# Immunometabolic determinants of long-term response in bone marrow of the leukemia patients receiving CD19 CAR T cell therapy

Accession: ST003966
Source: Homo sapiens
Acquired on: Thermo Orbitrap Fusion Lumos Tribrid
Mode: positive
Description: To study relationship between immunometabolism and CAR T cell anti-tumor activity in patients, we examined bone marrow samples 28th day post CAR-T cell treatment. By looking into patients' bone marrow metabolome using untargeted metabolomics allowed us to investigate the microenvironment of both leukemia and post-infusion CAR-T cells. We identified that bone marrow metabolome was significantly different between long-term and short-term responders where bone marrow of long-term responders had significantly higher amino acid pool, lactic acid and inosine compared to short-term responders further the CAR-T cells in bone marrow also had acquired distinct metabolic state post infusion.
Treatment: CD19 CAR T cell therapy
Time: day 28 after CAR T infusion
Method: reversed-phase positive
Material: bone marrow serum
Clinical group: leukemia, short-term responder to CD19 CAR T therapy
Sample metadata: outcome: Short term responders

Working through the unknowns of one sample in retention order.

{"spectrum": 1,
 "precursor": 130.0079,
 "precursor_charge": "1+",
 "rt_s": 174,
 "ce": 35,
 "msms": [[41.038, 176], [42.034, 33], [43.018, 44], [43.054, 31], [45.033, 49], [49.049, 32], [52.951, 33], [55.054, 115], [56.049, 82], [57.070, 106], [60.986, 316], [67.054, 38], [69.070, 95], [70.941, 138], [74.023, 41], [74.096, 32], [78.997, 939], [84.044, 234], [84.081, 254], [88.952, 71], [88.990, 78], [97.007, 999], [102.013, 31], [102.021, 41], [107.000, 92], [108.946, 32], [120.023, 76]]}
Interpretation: No formula scored well. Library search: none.

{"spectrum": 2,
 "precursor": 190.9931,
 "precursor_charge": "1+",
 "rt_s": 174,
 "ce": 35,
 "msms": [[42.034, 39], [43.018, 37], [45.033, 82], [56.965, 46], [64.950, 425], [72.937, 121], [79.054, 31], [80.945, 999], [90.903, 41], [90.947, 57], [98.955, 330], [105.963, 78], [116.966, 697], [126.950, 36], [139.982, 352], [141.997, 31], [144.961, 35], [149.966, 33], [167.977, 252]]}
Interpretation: Likely inorganic or metal-containing ion. Estimated probability 0.80.

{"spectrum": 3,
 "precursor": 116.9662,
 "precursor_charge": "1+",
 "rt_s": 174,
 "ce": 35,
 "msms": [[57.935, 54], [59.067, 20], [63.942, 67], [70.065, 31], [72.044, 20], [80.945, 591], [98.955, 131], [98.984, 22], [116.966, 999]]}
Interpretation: Likely inorganic or metal-containing ion. Estimated probability 0.80.

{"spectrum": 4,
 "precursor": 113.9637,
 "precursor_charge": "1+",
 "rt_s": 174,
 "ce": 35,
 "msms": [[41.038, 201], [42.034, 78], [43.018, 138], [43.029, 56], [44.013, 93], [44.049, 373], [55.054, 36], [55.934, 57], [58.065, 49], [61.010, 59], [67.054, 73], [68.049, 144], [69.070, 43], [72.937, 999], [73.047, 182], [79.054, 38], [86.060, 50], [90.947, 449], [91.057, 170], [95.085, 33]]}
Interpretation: No formula scored well. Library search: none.

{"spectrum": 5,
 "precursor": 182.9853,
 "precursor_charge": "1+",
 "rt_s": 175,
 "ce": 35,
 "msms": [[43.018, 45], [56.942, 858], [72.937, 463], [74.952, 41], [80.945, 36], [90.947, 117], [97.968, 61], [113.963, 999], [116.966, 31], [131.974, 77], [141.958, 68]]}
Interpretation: Likely inorganic or metal-containing ion. A better scan would help confirm this. Estimated probability 0.78.

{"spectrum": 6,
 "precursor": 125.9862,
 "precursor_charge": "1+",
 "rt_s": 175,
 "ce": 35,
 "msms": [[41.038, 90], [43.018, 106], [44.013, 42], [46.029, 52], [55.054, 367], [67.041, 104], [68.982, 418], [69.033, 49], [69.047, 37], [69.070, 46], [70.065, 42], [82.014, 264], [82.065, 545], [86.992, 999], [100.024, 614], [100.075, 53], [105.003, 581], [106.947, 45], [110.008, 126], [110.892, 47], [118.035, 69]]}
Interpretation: Reads as magnesium adduct ion (MgC3H4NOS+). Estimated probability 0.66. The spectrum may be mixed.

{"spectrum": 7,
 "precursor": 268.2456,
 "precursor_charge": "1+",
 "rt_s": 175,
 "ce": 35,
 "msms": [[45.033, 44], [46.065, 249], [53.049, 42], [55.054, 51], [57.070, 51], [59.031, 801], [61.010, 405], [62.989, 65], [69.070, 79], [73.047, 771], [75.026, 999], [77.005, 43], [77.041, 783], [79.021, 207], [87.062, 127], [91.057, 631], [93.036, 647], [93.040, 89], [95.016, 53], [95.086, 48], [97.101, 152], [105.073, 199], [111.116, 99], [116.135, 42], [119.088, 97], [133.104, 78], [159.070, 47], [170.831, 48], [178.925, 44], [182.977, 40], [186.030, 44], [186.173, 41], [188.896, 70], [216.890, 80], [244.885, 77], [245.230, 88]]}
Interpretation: By mass alone: 57.070 C4H9+, 55.054 C4H7+, 46.065 C2H8N+. No formula scored well. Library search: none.

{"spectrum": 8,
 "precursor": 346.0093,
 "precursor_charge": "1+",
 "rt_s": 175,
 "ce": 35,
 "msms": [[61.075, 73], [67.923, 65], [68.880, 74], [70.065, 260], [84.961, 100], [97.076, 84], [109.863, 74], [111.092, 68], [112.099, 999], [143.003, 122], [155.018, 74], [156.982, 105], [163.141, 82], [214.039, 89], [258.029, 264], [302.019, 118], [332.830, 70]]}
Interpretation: Likely metal adduct ion. A better scan would help confirm this. Estimated probability 0.71.

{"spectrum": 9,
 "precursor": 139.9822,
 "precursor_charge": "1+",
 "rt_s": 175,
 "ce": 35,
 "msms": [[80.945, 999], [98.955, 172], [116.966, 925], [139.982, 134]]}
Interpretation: Likely inorganic or metal-containing ion. Estimated probability 0.80.

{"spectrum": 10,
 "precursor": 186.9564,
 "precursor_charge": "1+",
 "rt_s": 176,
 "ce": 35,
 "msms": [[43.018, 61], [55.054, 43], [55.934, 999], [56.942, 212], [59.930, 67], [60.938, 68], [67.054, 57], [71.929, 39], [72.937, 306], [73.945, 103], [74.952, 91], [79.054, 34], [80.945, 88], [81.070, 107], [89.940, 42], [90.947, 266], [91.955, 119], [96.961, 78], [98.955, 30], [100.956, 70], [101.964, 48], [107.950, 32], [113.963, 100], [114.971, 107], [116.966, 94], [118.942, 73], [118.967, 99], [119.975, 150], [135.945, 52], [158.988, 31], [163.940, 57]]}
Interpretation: Likely inorganic or metal-containing ion. Estimated probability 0.80.

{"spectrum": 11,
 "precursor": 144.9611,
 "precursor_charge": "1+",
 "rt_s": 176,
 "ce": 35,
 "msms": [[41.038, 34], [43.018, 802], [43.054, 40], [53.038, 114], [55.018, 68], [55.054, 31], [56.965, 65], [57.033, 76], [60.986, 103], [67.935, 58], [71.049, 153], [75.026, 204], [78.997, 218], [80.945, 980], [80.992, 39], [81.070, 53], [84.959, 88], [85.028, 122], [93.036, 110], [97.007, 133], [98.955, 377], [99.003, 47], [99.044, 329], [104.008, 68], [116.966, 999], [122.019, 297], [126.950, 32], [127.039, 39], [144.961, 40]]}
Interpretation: Mass differences fit CO to 116.966, CH2O2 to 98.955, CH2O2 + H2O to 80.945. No formula scored well. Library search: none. The spectrum may be mixed.

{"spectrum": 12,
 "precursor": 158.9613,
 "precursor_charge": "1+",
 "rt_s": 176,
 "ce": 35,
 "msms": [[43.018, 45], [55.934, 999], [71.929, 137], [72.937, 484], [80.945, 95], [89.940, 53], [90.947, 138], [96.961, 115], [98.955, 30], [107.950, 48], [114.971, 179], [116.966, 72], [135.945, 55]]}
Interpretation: Likely inorganic or metal-containing ion. Estimated probability 0.80.

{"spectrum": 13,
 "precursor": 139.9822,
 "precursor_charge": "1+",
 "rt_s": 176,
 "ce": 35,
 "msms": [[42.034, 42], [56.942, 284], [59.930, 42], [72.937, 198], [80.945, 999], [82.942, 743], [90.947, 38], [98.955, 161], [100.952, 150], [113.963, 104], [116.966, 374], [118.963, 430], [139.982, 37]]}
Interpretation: Likely inorganic or metal-containing ion. Estimated probability 0.80.

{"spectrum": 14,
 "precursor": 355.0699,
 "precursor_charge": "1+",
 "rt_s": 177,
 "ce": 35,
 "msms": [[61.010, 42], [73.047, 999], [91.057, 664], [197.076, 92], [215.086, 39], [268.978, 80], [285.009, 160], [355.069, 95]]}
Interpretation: Likely siloxane background ion. Estimated probability 0.95.

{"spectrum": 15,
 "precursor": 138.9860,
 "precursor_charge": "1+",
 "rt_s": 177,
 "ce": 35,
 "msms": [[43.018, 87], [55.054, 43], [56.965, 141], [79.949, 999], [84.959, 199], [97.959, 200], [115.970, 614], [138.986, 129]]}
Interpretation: Likely inorganic or metal-containing ion. Estimated probability 0.80.
